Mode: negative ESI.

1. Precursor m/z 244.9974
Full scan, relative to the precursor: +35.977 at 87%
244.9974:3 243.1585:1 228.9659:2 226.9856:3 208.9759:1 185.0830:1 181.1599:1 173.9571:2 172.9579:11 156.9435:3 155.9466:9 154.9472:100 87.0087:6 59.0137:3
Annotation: Reads as inorganic or metal-containing ion. Confidence 0.80. Observed at 0.1 min. CE 30.

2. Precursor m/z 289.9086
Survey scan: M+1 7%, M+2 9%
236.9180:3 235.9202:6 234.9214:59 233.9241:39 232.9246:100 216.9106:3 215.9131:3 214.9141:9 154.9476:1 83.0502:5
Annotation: Reads as inorganic or metal-containing ion. Confidence 0.80. Observed at 0.1 min. CE 30.

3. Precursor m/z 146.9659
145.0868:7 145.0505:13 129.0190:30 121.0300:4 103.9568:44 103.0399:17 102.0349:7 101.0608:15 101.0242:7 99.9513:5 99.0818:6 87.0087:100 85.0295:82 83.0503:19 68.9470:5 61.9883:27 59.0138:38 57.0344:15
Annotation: No confident formula. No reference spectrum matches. Observed at 0.1 min. CE 30.

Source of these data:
Source: Homo sapiens
MS platform: Thermo Q Exactive Orbitrap
Sample metadata: clinical group: healthy control; material: blood serum; chromatography: Reversed phase; ACQUITY UPLC BEH C18 (50 x 2.1 mm, 1.7 µm); treatment: C; sample source: Blood serum
Project: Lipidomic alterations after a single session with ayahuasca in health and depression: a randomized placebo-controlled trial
